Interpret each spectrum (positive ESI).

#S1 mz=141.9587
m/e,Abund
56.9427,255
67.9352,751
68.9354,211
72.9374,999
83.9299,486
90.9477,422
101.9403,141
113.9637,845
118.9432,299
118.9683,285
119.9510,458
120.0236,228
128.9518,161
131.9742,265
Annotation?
Reads as inorganic or metal-containing ion. RT 0.0 min.

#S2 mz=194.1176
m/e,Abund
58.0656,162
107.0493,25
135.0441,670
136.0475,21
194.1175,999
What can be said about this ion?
[M]+ of C11H16NO2; best candidate, uncertain: (4-carboxyphenyl)methyl-trimethylazanium, C[N+](C)(C)Cc1ccc(C(=O)O)cc1. RT 0.1 min.
Ranked candidates for C11H16NO2 [M]+: (4-carboxyphenyl)methyl-trimethylazanium, C[N+](C)(C)Cc1ccc(C(=O)O)cc1 (0.58); (3-carboxyphenyl)methyl-trimethylazanium, C[N+](C)(C)Cc1cccc(C(=O)O)c1 (0.06); none of these (0.36)
Assigned peaks: 58.0656: C3H8N+; 135.0441: C8H7O2+; 194.1175: C11H16NO2+ (precursor)

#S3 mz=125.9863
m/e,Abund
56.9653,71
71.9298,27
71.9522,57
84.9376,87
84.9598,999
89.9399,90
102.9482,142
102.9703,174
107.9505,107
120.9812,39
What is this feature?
Reads as inorganic or metal-containing ion. RT 0.1 min.

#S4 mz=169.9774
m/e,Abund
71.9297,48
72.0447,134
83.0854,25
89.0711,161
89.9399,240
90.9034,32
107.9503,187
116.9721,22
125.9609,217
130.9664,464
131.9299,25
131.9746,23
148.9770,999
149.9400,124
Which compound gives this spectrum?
Reads as inorganic or metal-containing ion. RT 0.1 min.

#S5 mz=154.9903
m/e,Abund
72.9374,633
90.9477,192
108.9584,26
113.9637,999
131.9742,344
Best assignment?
Reads as inorganic or metal-containing ion. RT 0.1 min.

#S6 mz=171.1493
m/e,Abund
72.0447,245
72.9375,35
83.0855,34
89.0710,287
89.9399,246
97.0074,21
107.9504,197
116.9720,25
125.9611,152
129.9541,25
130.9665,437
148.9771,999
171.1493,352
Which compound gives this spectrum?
Tentative composition C9H19N2O+. Some main peaks are unassigned, so the spectrum may be mixed. RT 0.2 min.

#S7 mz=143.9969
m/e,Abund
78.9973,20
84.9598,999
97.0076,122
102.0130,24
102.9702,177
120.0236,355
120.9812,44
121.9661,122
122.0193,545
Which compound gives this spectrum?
Reads as inorganic or metal-containing ion. This scan alone may not settle the call. RT 0.2 min.

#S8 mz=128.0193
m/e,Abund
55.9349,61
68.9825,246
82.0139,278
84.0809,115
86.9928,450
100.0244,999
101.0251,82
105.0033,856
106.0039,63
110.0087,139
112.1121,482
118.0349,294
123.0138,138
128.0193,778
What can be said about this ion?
Probably not a sample metabolite as such: magnesium adduct ion, MgC3H6NO3+. RT 0.2 min.

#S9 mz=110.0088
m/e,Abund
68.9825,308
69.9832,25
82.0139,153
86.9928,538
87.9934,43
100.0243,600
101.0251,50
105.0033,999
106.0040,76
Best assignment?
Probably not a sample metabolite as such: magnesium adduct ion, MgC3H4NO2+. RT 0.2 min.

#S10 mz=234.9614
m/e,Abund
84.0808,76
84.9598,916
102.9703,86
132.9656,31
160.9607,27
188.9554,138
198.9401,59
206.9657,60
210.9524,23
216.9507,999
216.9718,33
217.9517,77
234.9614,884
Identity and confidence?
Reads as inorganic or metal-containing ion. RT 0.2 min.

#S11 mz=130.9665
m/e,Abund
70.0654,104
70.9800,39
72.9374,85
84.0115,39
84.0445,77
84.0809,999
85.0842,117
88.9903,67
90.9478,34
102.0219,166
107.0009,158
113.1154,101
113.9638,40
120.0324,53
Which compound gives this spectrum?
Probably not a sample metabolite as such: iron adduct ion, FeC2H5NO2+. This scan alone may not settle the call. RT 0.2 min.

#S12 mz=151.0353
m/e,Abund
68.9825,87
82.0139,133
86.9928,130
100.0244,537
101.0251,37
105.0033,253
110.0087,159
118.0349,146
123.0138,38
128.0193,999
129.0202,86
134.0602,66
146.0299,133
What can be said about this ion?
Probably not a sample metabolite as such: magnesium adduct ion, MgC5H7N2O2+. RT 0.2 min.

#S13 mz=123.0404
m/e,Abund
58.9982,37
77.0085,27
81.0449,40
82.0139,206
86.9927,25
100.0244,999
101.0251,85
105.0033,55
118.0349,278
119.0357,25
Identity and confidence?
Probably not a sample metabolite as such: magnesium adduct ion, MgC4H7N2O+. RT 0.2 min.

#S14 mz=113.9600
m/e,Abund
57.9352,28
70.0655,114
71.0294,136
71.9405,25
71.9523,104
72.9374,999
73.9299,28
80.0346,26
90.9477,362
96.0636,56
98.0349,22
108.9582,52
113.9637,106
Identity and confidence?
Reads as inorganic or metal-containing ion. RT 0.2 min.

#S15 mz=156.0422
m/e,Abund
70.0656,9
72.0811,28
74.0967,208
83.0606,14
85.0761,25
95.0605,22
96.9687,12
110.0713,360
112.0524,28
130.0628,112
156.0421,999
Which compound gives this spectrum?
Reads as inorganic or metal-containing ion. This scan alone may not settle the call. RT 0.2 min.

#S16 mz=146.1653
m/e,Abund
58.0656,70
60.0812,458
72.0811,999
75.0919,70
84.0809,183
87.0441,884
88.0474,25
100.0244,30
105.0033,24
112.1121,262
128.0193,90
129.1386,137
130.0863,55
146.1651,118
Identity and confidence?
Likely spermidine, NCCCCNCCCN (C7H19N3, [M+H]+). Likely class: Organonitrogen compounds. RT 0.2 min.
Ranked candidates for C7H19N3 [M+H]+: spermidine, NCCCCNCCCN (0.88); none of these (0.12)
Assigned peaks: 58.0656: C3H8N+; 60.0812: C3H10N+; 72.0811: C4H10N+ (*CCCCN); 75.0919: C3H11N2+; 129.1386: C7H17N2+; 146.1651: C7H20N3+ (precursor)

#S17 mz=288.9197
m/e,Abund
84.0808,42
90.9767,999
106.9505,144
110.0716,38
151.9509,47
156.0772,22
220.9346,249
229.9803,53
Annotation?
Reads as inorganic or metal-containing ion. RT 0.2 min.

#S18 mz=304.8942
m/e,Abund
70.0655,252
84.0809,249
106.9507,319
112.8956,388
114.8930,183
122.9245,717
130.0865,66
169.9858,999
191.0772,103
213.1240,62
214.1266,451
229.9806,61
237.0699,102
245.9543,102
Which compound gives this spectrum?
Reads as inorganic or metal-containing ion. RT 0.3 min.

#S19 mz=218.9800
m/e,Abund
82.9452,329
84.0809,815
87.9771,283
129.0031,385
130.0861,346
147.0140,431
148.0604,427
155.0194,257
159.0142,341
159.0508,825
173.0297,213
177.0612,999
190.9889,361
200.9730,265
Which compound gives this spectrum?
No formula scored well. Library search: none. RT 0.3 min.

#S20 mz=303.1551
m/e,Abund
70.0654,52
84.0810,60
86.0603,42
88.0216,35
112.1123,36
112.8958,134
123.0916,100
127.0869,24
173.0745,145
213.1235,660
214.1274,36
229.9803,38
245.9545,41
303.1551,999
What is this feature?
Tentative composition C13H23N2O6+. The call may need more than this one scan. RT 0.3 min.
Ranked candidates for C13H22N2O6 [M+H]+: Mycosporine glutaminol, COC1=C(NC(CO)CCC(N)=O)CC(O)(CO)CC1=O (0.34); Mycosporine-ornithine, COC1=C(NCCCC(N)C(=O)O)CC(O)(CO)CC1=O (0.04); none of these (0.62)
Assigned peaks: 70.0654: C4H8N+; 84.0810: C5H10N+; 86.0603: C4H8NO+; 112.1123: C7H14N+; 123.0916: C7H11N2+; 213.1235: C10H17N2O3+; 303.1551: C13H23N2O6+ (precursor)

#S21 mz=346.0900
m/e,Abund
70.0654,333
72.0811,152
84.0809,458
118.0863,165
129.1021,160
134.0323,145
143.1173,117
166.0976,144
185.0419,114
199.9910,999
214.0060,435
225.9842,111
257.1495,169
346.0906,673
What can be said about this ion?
Small ions: 166.0976 C8H12N3O+, 129.1021 C6H13N2O+, 118.0863 C5H12NO2+, 84.0809 C5H10N+, 72.0811 C4H10N+, 70.0654 C4H8N+. Possible markers: 84.0809 (lysine or pipecolate immonium), 70.0654 (proline immonium). No formula scored well. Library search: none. RT 0.3 min.

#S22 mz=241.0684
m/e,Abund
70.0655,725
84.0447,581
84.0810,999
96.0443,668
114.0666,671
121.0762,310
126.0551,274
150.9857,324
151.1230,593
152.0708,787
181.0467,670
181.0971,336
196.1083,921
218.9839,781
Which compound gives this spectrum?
Losses from the precursor: C2H4O2 to 181.0467. Small ions: 121.0762 C7H9N2+, 96.0443 C5H6NO+, 84.0447 C4H6NO+, 70.0655 C4H8N+. Possible markers: 84.0447 (glutamate or glutamine fragment), 70.0655 (proline immonium). No formula scored well. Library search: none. RT 0.3 min.

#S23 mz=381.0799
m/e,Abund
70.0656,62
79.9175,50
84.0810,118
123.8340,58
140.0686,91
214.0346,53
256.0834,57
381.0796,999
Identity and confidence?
Reads as inorganic or metal-containing ion. This scan alone may not settle the call. RT 0.3 min.

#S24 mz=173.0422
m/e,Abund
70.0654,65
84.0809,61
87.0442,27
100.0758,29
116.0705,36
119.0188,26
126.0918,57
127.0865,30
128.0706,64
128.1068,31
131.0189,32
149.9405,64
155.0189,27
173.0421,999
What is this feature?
Small ions: 87.0442 C4H7O2+. No formula scored well. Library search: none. RT 0.3 min.

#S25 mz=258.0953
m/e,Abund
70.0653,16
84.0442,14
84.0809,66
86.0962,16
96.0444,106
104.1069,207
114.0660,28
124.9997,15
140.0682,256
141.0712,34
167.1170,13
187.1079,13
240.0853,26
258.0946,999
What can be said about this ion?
Small ions: 114.0660 C4H8N3O+, 104.1069 C5H14NO+, 96.0444 C5H6NO+, 86.0962 C5H12N+, 84.0809 C5H10N+, 84.0442 C4H6NO+, 70.0653 C4H8N+. Possible markers: 104.1069 (choline), 84.0809 (lysine or pipecolate immonium). No formula scored well. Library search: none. RT 0.3 min.

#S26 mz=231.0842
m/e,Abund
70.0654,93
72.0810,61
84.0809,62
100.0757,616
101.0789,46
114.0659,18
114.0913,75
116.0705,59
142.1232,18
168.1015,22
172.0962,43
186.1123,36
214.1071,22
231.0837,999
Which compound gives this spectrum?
Small ions: 100.0757 C5H10NO+, 84.0809 C5H10N+, 72.0810 C4H10N+, 70.0654 C4H8N+. Possible markers: 70.0654 (proline immonium). No formula scored well. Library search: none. RT 0.3 min.

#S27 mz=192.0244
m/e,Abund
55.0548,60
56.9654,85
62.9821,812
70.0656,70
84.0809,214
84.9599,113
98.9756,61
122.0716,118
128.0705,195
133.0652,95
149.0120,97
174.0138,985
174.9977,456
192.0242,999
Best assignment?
Losses from the precursor: NH3 to 174.9977, H2O to 174.0138, C5H7NO3 to 62.9821. No formula scored well. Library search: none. RT 0.3 min.

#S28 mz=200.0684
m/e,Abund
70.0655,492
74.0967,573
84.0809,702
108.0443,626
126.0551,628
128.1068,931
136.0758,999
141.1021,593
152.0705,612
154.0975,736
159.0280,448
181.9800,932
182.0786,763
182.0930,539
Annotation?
The ion is C7H15KNO3+. Another ion of the same compound would help confirm this. RT 0.3 min.

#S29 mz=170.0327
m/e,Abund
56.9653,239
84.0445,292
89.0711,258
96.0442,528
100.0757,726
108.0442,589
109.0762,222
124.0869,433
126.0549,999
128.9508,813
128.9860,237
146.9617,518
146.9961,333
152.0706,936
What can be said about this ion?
Reads as inorganic or metal-containing ion. This scan alone may not settle the call. RT 0.3 min.

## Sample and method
Organism or sample type: Rattus norvegicus
Instrument: Q Exactive
Material: cecum
Setting: site MI
Extract: 50% MeOH
Method: C18 reverse phase, positive mode, Q Exactive
Project: CMI - SEED - Cecum Metabolomics
Tags: rat, cecum, SEED, CMI
Repository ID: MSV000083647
